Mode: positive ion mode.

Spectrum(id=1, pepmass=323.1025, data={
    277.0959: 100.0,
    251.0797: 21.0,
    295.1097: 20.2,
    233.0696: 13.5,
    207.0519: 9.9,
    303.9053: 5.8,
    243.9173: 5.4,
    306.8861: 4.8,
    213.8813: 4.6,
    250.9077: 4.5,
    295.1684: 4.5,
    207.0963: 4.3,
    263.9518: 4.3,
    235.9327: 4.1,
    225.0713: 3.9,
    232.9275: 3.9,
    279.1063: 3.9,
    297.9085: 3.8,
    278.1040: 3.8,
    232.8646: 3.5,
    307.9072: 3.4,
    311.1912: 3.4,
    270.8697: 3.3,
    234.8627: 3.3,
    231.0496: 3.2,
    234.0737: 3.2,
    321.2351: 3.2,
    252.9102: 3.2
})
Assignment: Ion formula probably C18H15N2O4+. This scan alone may not settle the call. RT = 1.4 min.
Assigned peaks: 295.1097 C17H15N2O3+ loss of CO; 277.0959 C17H13N2O2+ loss of CH2O2; 251.0797 C15H11N2O2+ loss of C3H4O2; 233.0696 C15H9N2O+ loss of C3H6O3
Chance of each structure for C18H14N2O4 [M+H]+: 0.12 CC(C(=O)O)N1C(=O)c2ccccc2N2C(=O)c3ccccc3C21 (in silico); 0.88 other

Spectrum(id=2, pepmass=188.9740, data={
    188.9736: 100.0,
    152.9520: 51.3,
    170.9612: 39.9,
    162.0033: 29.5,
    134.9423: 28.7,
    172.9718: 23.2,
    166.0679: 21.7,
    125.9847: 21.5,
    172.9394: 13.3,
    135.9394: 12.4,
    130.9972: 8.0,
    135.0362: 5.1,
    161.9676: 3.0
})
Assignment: Reads as inorganic or metal-containing ion. RT = 1.5 min

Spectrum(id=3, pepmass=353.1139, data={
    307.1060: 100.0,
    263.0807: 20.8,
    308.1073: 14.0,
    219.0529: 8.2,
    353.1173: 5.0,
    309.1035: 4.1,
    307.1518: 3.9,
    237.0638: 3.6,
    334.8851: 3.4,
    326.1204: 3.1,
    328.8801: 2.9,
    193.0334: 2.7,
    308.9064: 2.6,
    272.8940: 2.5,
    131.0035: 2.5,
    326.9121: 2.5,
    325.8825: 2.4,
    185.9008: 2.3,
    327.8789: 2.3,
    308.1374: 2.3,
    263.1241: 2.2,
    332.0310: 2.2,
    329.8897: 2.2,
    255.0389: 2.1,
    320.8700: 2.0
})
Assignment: Ion formula probably C19H17N2O5+. This scan alone may not settle the call. RT = 1.5 min.
Assigned peaks: 353.1173 precursor; 307.1060 C18H15N2O3+ loss of CH2O2; 263.0807 C16H11N2O2+ loss of C3H6O3

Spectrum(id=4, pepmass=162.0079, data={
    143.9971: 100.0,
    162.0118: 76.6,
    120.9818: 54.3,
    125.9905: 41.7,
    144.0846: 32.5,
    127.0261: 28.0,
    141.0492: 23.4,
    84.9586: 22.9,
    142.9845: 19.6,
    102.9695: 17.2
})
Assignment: Reads as inorganic or metal-containing ion. RT = 1.5 min

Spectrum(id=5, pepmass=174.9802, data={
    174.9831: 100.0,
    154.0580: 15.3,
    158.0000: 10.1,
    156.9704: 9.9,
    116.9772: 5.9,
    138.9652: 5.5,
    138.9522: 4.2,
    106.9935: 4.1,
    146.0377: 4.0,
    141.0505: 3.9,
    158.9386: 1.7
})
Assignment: Reads as inorganic or metal-containing ion. This scan alone may not settle the call. RT = 1.6 min

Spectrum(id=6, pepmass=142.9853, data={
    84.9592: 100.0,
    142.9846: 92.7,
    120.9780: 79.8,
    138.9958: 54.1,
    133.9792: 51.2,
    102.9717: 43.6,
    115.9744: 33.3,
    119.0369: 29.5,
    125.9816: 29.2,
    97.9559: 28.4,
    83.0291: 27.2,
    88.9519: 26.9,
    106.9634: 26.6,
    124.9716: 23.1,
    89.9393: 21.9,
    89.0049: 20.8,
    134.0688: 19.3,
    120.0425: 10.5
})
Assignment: Reads as inorganic or metal-containing ion. RT = 1.6 min

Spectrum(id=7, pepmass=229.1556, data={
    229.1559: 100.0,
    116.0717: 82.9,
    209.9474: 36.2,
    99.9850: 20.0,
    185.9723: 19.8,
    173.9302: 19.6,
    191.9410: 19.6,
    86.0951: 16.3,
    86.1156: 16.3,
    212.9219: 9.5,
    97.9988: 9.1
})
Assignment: Ion formula C11H21N2O3+; adduct and structure open. This scan alone may not settle the call. RT = 1.6 min

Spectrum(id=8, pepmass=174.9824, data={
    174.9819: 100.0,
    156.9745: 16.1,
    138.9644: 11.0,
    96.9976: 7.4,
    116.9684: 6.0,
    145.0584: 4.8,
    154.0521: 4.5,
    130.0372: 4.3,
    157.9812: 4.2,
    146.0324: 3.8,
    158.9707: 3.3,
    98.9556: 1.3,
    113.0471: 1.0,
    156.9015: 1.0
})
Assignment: Reads as inorganic or metal-containing ion. This scan alone may not settle the call. RT = 1.6 min

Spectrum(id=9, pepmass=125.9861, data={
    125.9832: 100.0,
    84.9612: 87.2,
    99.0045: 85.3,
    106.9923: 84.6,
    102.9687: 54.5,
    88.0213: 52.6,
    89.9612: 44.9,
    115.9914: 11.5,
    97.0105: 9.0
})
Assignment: Reads as inorganic or metal-containing ion. This scan alone may not settle the call. RT = 1.6 min

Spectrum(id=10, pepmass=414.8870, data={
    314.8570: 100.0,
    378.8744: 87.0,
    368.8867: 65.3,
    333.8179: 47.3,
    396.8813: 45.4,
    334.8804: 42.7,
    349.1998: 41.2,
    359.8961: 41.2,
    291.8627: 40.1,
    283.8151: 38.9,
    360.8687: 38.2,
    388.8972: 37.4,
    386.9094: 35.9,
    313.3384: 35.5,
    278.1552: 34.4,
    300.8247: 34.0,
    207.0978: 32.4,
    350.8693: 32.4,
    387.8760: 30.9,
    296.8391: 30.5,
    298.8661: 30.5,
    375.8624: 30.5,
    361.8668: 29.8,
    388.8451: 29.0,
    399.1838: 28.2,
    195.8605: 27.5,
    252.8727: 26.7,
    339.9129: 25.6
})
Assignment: Mass differences fit HCN to 387.8760, CH2O2 + H2O to 350.8693. RT = 1.6 min

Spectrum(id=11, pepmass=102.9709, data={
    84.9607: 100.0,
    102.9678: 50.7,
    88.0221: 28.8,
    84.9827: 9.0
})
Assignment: Reads as inorganic or metal-containing ion. RT = 1.6 min

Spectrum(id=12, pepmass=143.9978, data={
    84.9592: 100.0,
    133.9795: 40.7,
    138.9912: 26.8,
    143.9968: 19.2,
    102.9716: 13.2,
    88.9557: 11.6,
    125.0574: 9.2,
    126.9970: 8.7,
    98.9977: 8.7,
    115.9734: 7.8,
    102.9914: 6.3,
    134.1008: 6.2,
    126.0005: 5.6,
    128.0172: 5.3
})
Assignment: Reads as inorganic or metal-containing ion. RT = 1.7 min

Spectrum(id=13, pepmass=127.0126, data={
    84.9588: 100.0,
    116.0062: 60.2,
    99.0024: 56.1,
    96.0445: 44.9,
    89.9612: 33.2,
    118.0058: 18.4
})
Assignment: Reads as inorganic or metal-containing ion. This scan alone may not settle the call. RT = 1.7 min

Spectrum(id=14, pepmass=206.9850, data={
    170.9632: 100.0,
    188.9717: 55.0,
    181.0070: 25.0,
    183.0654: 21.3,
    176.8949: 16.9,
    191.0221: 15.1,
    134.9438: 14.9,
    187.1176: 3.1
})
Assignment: Reads as inorganic or metal-containing ion. This scan alone may not settle the call. RT = 1.7 min

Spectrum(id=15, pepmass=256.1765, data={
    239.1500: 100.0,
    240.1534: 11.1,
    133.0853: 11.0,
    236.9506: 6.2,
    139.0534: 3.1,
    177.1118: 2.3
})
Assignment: Likely pentaethylene glycol, OCCOCCOCCOCCOCCO (C10H22O6, [M+NH4]+). Class: Organooxygen compounds. RT = 1.8 min.
Assigned peaks: 239.1500 C10H23O6+ loss of NH3; 133.0853 C6H13O3+ loss of C4H13NO3
Chance of each structure for C10H22O6 [M+NH4]+: 0.90 pentaethylene glycol, OCCOCCOCCOCCOCCO; 0.10 other

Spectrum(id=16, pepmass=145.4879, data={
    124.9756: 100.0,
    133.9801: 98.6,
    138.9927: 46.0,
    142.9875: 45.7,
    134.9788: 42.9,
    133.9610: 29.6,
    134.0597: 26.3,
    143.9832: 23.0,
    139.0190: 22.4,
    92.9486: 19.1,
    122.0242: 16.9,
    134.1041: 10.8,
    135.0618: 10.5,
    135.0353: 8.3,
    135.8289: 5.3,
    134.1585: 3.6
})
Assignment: Reads as inorganic or metal-containing ion. RT = 1.8 min

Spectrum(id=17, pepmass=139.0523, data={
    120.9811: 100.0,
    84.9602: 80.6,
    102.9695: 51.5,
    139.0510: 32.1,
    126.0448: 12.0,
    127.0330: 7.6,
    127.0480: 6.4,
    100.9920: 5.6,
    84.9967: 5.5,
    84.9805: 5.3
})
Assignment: Reads as inorganic or metal-containing ion. RT = 1.8 min

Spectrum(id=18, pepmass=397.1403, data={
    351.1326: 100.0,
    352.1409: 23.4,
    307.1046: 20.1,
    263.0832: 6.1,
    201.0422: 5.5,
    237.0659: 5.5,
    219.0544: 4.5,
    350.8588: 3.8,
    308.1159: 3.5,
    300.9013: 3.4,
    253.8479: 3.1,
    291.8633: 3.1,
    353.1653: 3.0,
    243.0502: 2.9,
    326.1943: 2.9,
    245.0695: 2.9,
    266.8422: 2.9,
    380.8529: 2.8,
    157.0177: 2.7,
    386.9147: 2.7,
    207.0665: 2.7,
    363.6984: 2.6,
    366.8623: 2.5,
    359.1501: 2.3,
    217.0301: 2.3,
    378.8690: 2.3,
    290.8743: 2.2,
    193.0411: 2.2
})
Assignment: Candidate ion formulas, none certain: C21H21N2O6+, score 0.76. The first would be C21H20N2O6 as [M+H]+. Under C21H21N2O6+: fragment formulas: 351.1326 C20H19N2O4+, 263.0832 C16H11N2O2+, 237.0659 C14H9N2O2+. Mass differences fit CH2O2 to 351.1326. RT = 1.8 min

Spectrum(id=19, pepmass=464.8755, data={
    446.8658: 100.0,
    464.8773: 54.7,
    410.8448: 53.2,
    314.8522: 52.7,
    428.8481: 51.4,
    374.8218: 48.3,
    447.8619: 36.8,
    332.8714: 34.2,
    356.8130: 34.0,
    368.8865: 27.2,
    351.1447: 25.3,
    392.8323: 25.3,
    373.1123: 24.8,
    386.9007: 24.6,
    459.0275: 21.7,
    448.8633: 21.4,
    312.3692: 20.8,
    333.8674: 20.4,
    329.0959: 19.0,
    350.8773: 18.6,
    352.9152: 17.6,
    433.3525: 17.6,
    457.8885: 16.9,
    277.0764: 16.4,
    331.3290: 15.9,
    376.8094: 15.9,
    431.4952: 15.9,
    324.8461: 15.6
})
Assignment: Mass differences fit H2O to 446.8658, 3 H2O to 410.8448. RT = 1.9 min

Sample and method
Organism: Homo sapiens
Mass spectrometer: maXis
Clinical group: healthy
Method: C18 reverse phase, ESI positive, maXis
Extract: ethanol-water 1:1
Material: facial skin swab
Data set: Shiseido skin samples
